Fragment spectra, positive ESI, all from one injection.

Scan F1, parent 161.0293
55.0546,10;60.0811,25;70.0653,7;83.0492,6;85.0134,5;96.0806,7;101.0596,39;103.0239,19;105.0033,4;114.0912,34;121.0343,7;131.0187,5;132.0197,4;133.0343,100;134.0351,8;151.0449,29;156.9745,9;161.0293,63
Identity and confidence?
Probably not a sample metabolite as such: magnesium adduct ion, MgC4H9O5+. This scan alone may not settle the call. (p = 0.92). Retention time: 0.3 min.

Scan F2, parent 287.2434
70.0653,9 C4H8N+;72.0810,14 C4H10N+;84.0807,10 C5H10N+;100.0756,100 C5H10NO+ from *CCCNC(C)=O;110.0712,4 C5H8N3+;130.0862,7 C6H12NO2+;171.1490,84 C9H19N2O+ from *CCCCNCCCNC(C)=O;189.1594,8 C9H21N2O2+;229.1546,8;287.2434,21 precursor
What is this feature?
[M+H]+ of C14H30N4O2, probably N1,N12-Diacetylspermine, CC(=O)NCCCNCCCCNCCCNC(C)=O. (p = 0.71). Retention time: 0.3 min.
Ranked candidates for C14H30N4O2 [M+H]+: N1,N12-Diacetylspermine, CC(=O)NCCCNCCCCNCCCNC(C)=O 0.71; other 0.29

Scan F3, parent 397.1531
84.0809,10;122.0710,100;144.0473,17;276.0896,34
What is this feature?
Small ions: 122.0710 C6H8N3+, 84.0809 C5H10N+. Ranked ion formulas (unconfirmed): C17H25N4O5S+ 0.42. Retention time: 0.3 min.

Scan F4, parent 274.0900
70.0654,68 C4H8N+;72.0810,60 C4H10N+;84.0445,24 C4H6NO+;84.0808,100 C5H10N+;86.0601,18 C4H8NO+;97.0283,20 C5H5O2+;110.0596,18 C6H8NO+;116.0706,23 C5H10NO2+;121.0282,54 C7H5O2+;126.0913,16 C7H12NO+;128.0705,24 C6H10NO2+;130.0498,18 C5H8NO3+;130.0863,46 C6H12NO2+;167.0332,33 C8H7O4+;172.0966,22 C8H14NO3+;175.1190,17;197.0444,18 C9H9O5+;274.0932,29 precursor
Best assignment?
Tentatively N-acetylneuraminate, CC(=O)NC1C(O)CC(O)(C(=O)O)OC1C(O)C(O)CO or a related isomer (C11H19NO9, [M+H-2H2O]+). (p = 0.58). Retention time: 0.3 min.
Ranked candidates: N-acetylneuraminate, CC(=O)NC1C(O)CC(O)(C(=O)O)OC1C(O)C(O)CO as [M+H-2H2O]+ 0.45; 5-N-Acetyl-2-deoxy-2,3-didehydro-neuraminic acid, CC(=O)NC1C(O)C=C(C(=O)O)OC1C(O)C(O)CO as [M+H-H2O]+ 0.21; N-acetyl-2,7-anhydro-alpha-neuraminic acid, CC(=O)NC1C(O)CC2(C(=O)O)OC(C(O)CO)C1O2 as [M+H-H2O]+ 0.04; Aceneuramic acid, CC(=O)NC(C(O)CC(=O)C(=O)O)C(O)C(O)C(O)CO as [M+H-2H2O]+ 0.04; CC(=O)NC1C2CC(O)(OC1C(O)C(O)CO)C(=O)O2 as [M+H-H2O]+ 0.03; other 0.23

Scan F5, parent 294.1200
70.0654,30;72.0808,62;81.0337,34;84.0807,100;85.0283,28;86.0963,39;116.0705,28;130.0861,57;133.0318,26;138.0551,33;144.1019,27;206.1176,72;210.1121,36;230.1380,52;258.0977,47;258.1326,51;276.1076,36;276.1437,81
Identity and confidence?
Small ions: 144.1019 C7H14NO2+, 138.0551 C7H8NO2+, 130.0861 C6H12NO2+, 116.0705 C5H10NO2+, 86.0963 C5H12N+, 85.0283 C4H5O2+, 84.0807 C5H10N+, 81.0337 C5H5O+, 72.0808 C4H10N+, 70.0654 C4H8N+. Retention time: 0.3 min.

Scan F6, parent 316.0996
70.0653,15 C4H8N+;84.0808,12 C5H10N+;110.0711,2;113.0207,2 C3H6NaO3+;116.0703,5 C5H10NO2+;122.0710,18;128.0701,2 C6H10NO2+;129.1019,2;136.0752,2 C8H10NO+;154.0850,2;156.0764,2;168.0650,2 C8H10NO3+;208.0580,5 C8H11NNaO4+;217.1180,4;226.0686,27 C8H13NNaO5+;244.0793,18 C8H15NNaO6+;298.0891,6 C11H17NNaO7+;316.1002,100 precursor
Annotation?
[M+Na]+ of C11H19NO8; best candidate, uncertain: N-Acetylmuramic Acid, CC(=O)NC1C(O)OC(CO)C(O)C1OC(C)C(=O)O. (p = 0.64). Retention time: 0.4 min.
Ranked candidates for C11H19NO8 [M+Na]+: N-Acetylmuramic Acid, CC(=O)NC1C(O)OC(CO)C(O)C1OC(C)C(=O)O 0.77; other 0.23

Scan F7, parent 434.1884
70.0654,7 C4H8N+;72.0810,19 C4H10N+;112.0392,5 C5H6NO2+;112.1119,5 C7H14N+;127.0864,15 C6H11N2O+;159.0584,4 C6H11N2OS+;169.0969,38 C8H13N2O2+;183.1124,4 C9H15N2O2+;201.0689,24;235.0565,4;240.1709,4 C12H22N3O2+;257.1966,4 C12H25N4O2+;272.1417,4 C12H22N3O2S+;306.1292,6 C12H24N3O2S2+;323.1563,13 C12H27N4O2S2+;392.1779,4 C15H30N5O3S2+;416.1782,8 C17H30N5O3S2+;434.1882,100 precursor
Annotation?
Likely formula C17H31N5O4S2 ([M+H]+, ion C17H32N5O4S2+). (p = 0.87). Retention time: 0.4 min.

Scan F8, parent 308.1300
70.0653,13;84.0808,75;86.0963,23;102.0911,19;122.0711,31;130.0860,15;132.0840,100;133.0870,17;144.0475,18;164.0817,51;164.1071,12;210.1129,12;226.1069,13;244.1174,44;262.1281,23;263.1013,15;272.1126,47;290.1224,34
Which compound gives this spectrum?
Small ions: 164.1071 C10H14NO+, 130.0860 C6H12NO2+, 102.0911 C5H12NO+, 86.0963 C5H12N+, 84.0808 C5H10N+, 70.0653 C4H8N+. Retention time: 0.4 min.

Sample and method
Sample origin: Mus musculus
Instrument: Q Exactive
Latitude and longitude as deposited: 42.06 N, 87.67 W
Strain: C57BL/6N
Time: pre sleep deprivation
Extract: methanol-water (1:1)
Material: stool
Method: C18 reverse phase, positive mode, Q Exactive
Sleep: ad libitum
Treatment: MV
Project: ONR Primary - Stool
MassIVE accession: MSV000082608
